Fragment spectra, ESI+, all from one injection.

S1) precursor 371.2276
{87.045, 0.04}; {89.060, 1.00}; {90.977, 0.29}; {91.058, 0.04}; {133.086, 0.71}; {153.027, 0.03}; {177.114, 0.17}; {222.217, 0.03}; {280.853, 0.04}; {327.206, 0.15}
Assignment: Fragments with one fitting formula: 89.060 C4H9O2+. Formula candidates: C16H35O9+ 0.49. tR 0.1 min.

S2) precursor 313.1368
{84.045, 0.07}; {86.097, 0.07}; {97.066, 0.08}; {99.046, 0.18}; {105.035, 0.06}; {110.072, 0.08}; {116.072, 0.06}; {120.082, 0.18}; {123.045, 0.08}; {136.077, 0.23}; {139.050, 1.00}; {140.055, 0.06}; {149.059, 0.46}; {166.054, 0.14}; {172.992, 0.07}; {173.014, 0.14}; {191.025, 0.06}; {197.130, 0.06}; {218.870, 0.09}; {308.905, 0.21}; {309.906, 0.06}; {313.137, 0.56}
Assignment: Not annotated. tR 0.5 min.

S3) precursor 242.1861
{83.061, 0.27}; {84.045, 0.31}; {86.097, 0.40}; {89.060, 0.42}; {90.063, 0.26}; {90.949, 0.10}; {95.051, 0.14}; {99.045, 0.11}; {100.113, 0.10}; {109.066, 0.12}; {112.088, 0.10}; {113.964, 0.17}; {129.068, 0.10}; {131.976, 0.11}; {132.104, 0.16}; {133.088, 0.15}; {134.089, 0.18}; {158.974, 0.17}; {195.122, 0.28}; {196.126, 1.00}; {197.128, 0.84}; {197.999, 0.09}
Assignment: Best ion formula, uncertain: C12H24N3O2+. The call may need more than this one scan. tR 0.6 min.

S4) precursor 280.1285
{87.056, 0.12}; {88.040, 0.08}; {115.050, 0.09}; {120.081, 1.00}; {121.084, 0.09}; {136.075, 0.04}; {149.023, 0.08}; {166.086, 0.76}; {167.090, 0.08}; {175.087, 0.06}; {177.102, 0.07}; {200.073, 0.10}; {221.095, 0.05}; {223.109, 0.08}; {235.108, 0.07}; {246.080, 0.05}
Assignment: [M+H]+ of C13H17N3O4; probably Gly-Gly-Phe, NCC(=O)NCC(=O)NC(Cc1ccccc1)C(=O)O or a near isomer. (p = 0.72). tR 1.1 min.
Chance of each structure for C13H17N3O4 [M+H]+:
  0.72 Gly-Gly-Phe, NCC(=O)NCC(=O)NC(Cc1ccccc1)C(=O)O
  0.28 other
Peak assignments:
  87.056 = C3H7N2O+
  88.040 = C3H6NO2+
  115.050 = C4H7N2O2+
  120.081 = C8H10N+
  136.075 = C8H10NO+
  149.023 = C8H5O3+
  166.086 = C9H12NO2+
  175.087 = C10H11N2O+
  177.102 = C10H13N2O+
  223.109 = C11H15N2O3+
  235.108 = C12H15N2O3+

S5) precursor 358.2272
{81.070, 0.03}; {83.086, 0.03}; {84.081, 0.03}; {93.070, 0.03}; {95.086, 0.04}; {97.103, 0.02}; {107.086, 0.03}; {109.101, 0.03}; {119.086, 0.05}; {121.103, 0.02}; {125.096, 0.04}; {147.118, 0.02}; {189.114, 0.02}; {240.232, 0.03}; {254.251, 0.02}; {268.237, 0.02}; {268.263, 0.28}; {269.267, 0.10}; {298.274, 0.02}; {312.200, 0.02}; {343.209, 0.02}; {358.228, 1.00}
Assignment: Fragments with one fitting formula: 125.096 C8H13O+, 119.086 C9H11+, 109.101 C8H13+, 107.086 C8H11+, 95.086 C7H11+, 93.070 C7H9+, 84.081 C5H10N+, 83.086 C6H11+, 81.070 C6H9+. tR 4.9 min.

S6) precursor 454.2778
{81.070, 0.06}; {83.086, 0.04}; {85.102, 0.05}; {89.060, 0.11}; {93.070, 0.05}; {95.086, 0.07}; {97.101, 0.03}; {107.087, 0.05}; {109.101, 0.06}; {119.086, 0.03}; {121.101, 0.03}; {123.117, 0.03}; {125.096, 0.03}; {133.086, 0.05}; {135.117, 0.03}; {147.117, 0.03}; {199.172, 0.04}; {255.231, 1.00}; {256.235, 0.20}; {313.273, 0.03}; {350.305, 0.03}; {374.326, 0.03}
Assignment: Fragments with one fitting formula: 109.101 C8H13+, 95.086 C7H11+, 93.070 C7H9+, 89.060 C4H9O2+, 81.070 C6H9+. Formula candidates: C24H40NO7+ 0.11; C22H41NNaO7+ 0.09. tR 5.1 min.

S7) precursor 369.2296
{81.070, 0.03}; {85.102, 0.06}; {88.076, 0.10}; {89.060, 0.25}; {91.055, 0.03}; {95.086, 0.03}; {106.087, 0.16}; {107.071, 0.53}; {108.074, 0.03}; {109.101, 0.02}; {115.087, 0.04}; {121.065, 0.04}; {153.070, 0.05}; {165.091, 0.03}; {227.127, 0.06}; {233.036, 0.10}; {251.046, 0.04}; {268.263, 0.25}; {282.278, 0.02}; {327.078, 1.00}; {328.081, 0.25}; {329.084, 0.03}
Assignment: Ion formula C17H37O6S+; adduct and structure open. This scan alone may not settle the call. Much of the strong signal is not assigned to this ion. tR 5.5 min.

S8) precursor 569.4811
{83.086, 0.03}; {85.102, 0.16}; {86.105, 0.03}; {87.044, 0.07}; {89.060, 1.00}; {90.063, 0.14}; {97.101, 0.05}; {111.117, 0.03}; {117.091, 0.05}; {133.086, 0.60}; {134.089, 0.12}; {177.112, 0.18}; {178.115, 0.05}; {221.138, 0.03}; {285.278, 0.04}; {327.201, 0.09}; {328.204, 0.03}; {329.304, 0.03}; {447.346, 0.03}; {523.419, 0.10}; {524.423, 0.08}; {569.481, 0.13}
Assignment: [M+NH4]+ of C30H62O8; a weak lead is CCCCCCCCCCCCCCCCOCCOCCOCCOCCOCCOCCOCCO or something close to it. The selected precursor is its M+1 isotope peak. (p = 0.51). tR 5.8 min.

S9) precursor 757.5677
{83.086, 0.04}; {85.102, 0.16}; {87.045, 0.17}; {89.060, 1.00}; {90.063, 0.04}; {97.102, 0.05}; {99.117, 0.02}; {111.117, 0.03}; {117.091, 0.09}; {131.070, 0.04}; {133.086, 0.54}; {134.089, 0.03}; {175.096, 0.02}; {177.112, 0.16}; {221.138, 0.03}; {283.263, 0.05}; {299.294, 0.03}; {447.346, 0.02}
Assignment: Ion C39H81O13+, likely [M+H]+ of C39H80O13; structure open. (p = 0.97). tR 5.8 min.
Chance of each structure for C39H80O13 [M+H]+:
  0.18 CCCCCCCCCCCCCCCOCCOCCOCCOCCOCCOCCOCCOCCOCCOCCOCCOCCO
  0.06 CCCCCCCCCCCCOCCOCCOCCOCCOCCOCCOCCOCCOCCOCCOCCOCCOC(C)C
  0.03 CCCCCCCCCCCCCOCC(C)OCC(C)OCCOCCOCCOCCOCCOCCOCCOCCOCCOCCO (in silico)
  0.73 other
Peak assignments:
  83.086 = C6H11+
  85.102 = C6H13+
  87.045 = C4H7O2+
  89.060 = C4H9O2+
  97.102 = C7H13+
  117.091 = C6H13O2+
  177.112 = C8H17O4+
  283.263 = C18H35O2+

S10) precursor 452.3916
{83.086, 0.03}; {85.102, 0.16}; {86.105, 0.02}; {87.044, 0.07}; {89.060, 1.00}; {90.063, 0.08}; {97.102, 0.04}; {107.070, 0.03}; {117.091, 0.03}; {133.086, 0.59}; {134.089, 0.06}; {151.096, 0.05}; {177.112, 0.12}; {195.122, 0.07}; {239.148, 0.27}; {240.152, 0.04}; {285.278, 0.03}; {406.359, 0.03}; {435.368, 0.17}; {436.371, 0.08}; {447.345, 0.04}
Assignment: [M+NH4]+ of C24H50O6; a weak lead is CCCCCCCCCCCCCCOCCOCCOCCOCCOCCO or something close to it. (p = 0.52). tR 5.9 min.
Chance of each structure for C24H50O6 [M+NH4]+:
  0.37 CCCCCCCCCCCCCCOCCOCCOCCOCCOCCO
  0.63 other
Peak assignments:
  85.102 = C6H13+
  87.044 = C4H7O2+
  151.096 = C6H15O4+
  195.122 = C8H19O5+
  239.148 = C10H23O6+
  435.368 = C24H51O6+

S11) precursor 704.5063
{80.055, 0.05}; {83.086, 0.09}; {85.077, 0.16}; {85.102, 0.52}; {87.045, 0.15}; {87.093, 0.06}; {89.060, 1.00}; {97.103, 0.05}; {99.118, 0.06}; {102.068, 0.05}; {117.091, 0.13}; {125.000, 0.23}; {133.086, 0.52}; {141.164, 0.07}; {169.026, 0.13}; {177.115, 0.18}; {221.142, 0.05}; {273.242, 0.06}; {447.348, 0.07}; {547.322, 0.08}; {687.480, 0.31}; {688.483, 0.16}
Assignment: Precursor loses NH3 to 687.480. Fragments with one fitting formula: 141.164 C10H21+, 117.091 C6H13O2+, 89.060 C4H9O2+, 87.045 C4H7O2+, 85.102 C6H13+, 85.077 C4H9N2+, 83.086 C6H11+. Formula candidates: C33H76N3O8P2+ 0.45. tR 6.2 min.

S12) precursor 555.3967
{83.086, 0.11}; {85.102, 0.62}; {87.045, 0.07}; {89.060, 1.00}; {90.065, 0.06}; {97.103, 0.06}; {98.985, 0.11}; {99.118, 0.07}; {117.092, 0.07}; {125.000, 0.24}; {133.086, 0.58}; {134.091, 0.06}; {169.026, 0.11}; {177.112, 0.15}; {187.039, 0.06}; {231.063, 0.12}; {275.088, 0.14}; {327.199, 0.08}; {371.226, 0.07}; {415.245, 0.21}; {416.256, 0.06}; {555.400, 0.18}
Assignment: Fragments with one fitting formula: 89.060 C4H9O2+, 85.102 C6H13+, 83.086 C6H11+. tR 6.7 min.

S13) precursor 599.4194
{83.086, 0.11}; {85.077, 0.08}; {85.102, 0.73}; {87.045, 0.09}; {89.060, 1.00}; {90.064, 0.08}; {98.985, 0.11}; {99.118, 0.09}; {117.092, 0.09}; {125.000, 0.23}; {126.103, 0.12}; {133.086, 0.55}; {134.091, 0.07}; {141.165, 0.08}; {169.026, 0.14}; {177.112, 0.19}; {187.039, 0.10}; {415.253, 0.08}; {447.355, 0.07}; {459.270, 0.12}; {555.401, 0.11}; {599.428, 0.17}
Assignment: Fragments with one fitting formula: 89.060 C4H9O2+, 85.102 C6H13+, 83.086 C6H11+. tR 6.7 min.

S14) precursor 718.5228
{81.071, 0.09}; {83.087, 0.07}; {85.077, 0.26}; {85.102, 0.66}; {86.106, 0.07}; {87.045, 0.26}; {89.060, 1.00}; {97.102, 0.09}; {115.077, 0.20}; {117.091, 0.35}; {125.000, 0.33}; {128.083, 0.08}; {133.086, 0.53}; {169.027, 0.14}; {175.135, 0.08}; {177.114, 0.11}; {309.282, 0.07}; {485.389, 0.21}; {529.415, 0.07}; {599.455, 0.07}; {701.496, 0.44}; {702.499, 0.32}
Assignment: Precursor loses NH3 to 701.496. Fragments with one fitting formula: 117.091 C6H13O2+, 89.060 C4H9O2+, 85.102 C6H13+. tR 6.8 min.

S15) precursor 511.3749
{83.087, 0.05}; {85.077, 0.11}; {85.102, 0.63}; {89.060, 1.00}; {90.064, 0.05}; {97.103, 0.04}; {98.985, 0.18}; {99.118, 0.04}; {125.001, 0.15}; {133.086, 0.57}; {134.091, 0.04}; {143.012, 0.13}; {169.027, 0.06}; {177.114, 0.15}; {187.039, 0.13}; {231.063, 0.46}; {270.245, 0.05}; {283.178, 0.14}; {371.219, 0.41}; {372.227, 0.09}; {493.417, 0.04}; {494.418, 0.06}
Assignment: Fragments with one fitting formula: 89.060 C4H9O2+, 85.102 C6H13+. tR 7.0 min.

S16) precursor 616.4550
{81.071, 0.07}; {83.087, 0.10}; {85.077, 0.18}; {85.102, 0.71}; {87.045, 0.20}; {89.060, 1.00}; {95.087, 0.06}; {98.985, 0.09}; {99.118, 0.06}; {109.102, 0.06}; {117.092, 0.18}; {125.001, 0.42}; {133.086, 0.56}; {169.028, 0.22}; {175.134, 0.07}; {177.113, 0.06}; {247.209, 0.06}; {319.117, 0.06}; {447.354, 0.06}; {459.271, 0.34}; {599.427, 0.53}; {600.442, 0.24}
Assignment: Precursor loses NH3 to 599.427. Fragments with one fitting formula: 89.060 C4H9O2+, 85.102 C6H13+. tR 7.0 min.

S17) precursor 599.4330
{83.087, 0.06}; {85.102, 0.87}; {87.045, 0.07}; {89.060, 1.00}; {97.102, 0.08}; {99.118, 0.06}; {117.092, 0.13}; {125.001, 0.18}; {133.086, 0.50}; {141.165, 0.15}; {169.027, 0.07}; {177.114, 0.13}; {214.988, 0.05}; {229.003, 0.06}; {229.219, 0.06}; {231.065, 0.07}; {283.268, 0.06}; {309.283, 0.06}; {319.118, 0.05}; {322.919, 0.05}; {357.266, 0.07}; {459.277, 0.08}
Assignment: Fragments with one fitting formula: 117.092 C6H13O2+, 89.060 C4H9O2+, 85.102 C6H13+. tR 7.3 min.

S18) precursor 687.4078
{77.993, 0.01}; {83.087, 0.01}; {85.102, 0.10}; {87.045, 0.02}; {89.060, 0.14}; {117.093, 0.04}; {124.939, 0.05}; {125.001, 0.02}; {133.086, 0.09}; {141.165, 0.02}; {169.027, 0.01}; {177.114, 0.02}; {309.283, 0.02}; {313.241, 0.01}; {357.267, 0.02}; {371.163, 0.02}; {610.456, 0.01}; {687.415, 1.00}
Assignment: Fragments with one fitting formula: 89.060 C4H9O2+, 85.102 C6H13+. tR 7.5 min.

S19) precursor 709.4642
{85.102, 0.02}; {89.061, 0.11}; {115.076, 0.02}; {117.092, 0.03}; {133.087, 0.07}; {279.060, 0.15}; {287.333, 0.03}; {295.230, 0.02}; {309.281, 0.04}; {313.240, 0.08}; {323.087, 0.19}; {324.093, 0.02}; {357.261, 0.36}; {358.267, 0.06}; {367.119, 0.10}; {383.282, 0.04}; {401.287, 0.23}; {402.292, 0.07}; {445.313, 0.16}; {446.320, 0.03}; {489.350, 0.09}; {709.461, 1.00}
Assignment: Fragments with one fitting formula: 115.076 C6H11O2+. tR 7.7 min.

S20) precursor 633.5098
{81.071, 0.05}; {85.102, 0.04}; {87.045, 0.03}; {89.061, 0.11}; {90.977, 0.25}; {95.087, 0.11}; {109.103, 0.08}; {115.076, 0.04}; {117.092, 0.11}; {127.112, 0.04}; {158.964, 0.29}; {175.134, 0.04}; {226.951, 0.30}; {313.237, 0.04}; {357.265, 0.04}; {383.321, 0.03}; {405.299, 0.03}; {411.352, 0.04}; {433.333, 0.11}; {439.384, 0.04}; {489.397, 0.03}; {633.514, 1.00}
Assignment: Fragments with one fitting formula: 127.112 C8H15O+, 87.045 C4H7O2+, 85.102 C6H13+, 81.071 C6H9+. tR 7.7 min.

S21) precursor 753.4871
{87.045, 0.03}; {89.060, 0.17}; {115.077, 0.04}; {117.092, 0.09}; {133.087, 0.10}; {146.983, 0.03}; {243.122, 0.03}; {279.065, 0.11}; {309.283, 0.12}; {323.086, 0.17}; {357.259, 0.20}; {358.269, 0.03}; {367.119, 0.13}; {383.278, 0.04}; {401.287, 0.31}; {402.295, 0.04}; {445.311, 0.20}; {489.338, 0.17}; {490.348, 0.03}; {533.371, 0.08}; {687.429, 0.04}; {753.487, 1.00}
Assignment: Best ion formula, uncertain: C36H75NaO12P+. This ion alone may not settle the call. tR 7.7 min.

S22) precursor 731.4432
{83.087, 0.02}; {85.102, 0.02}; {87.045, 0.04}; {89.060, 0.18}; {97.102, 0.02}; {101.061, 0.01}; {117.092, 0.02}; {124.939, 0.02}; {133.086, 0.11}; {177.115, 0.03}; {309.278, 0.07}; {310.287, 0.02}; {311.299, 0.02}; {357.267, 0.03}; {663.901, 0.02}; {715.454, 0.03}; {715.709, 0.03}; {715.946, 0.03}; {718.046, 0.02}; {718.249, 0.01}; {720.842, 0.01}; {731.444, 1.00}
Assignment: Best ion formula, uncertain: C34H67O16+. (p = 0.75). tR 7.7 min.
Chance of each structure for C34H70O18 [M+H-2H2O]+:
  0.30 HO-PEG17-OH, OCCOCCOCCOCCOCCOCCOCCOCCOCCOCCOCCOCCOCCOCCOCCOCCOCCO
  0.70 other
Peak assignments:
  87.045 = C4H7O2+
  89.060 = C4H9O2+
  309.278 = C20H37O2+
  731.444 = C34H67O16+ precursor

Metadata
Listed for the study as a whole: Homo sapiens, environmental samples
Instrument: Orbitrap (Q-Exactive)
Study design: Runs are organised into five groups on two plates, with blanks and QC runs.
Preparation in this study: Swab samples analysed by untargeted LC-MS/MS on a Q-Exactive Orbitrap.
Material: swab
